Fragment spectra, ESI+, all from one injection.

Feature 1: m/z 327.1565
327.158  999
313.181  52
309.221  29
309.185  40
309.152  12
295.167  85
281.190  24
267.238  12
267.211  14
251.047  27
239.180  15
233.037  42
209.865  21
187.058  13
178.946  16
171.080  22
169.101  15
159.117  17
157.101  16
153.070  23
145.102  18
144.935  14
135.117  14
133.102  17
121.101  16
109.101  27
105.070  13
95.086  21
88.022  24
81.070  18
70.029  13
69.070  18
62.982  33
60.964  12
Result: Likely formula C18H24O4 ([M+Na]+, ion C18H24NaO4+). Retention time: 1173 s.

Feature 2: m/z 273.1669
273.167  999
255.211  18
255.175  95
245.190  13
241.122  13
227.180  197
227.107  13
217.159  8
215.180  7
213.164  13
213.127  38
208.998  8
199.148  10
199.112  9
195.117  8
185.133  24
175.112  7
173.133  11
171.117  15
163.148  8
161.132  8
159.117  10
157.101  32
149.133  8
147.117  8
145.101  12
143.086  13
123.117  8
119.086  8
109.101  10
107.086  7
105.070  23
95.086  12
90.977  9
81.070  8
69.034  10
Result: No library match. No confident formula. Fragments with one fitting formula: 173.133 C13H17+, 171.117 C13H15+, 159.117 C12H15+, 157.101 C12H13+, 145.101 C11H13+, 143.086 C11H11+, 109.101 C8H13+, 105.070 C8H9+, 95.086 C7H11+, 69.034 C4H5O+. Retention time: 1173 s.

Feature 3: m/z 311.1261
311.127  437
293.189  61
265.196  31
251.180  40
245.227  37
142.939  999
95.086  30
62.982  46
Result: Best ion formula, uncertain: C17H20NaO4+. Another ion of the same compound would help confirm this. Retention time: 1174 s.

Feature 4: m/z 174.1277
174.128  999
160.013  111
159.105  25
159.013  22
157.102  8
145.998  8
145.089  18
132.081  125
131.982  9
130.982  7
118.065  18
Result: Tentatively 2,2,4-Trimethyl-1,2-dihydroquinoline, CC1=CC(C)(C)Nc2ccccc21 (C12H15N, [M+H]+). (p = 0.68). Retention time: 1174 s.
Possible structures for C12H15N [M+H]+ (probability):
  2,2,4-Trimethyl-1,2-dihydroquinoline, CC1=CC(C)(C)Nc2ccccc21 68%
  not listed 32%
Peaks:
  118.065: C8H8N+ (loss of C4H8)
  132.081: C9H10N+ (loss of C3H6)
  145.089: C10H11N+•
  157.102: C12H13+ (loss of NH3)
  159.105: C11H13N+•
  174.128: C12H16N+ (precursor)

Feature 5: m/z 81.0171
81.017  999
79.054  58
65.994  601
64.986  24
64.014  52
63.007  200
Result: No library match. No confident formula. Losses from the precursor: H2O to 63.007. Retention time: 1175 s.

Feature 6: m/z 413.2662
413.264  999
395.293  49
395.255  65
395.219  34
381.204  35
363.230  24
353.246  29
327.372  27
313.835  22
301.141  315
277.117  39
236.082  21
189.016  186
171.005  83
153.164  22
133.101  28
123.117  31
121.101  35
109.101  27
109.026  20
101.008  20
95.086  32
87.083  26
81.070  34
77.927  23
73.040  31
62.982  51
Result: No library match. Tentative formulas, best first: C19H42O7P+ (66% of fragment height); C24H38NaO4+ (66% of fragment height). Top candidate: [M+H]+ of C19H41O7P. If C19H42O7P+: fragments: 395.255 C19H40O6P+, 363.230 C18H36O5P+, 353.246 C17H38O5P+, 301.141 C11H26O7P+, 189.016 C3H10O7P+, 171.005 C3H8O6P+, 153.164 C11H21+, 133.101 C10H13+, 123.117 C9H15+, 121.101 C9H13+, 109.101 C8H13+, 95.086 C7H11+, 81.070 C6H9+. Losses from the precursor: H2O to 395.255. Retention time: 1175 s.

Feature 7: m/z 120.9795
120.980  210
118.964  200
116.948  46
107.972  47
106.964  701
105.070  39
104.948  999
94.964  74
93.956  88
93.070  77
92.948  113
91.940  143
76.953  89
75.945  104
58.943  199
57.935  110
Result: Likely inorganic or metal-containing ion. (p = 0.80). Retention time: 1175 s.

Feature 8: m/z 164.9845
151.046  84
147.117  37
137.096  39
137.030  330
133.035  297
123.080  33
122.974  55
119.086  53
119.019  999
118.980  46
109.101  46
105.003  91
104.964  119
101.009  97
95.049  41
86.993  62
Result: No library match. No confident formula. Losses from the precursor: C2H4O2 to 104.964. Retention time: 1176 s.

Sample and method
MS platform: Q Exactive HF
Method: LC-HRMS Q Exactive HF, positive mode
Material: river surface water
Extract: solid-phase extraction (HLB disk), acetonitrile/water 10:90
Setting: river, Luxembourg monitoring
Data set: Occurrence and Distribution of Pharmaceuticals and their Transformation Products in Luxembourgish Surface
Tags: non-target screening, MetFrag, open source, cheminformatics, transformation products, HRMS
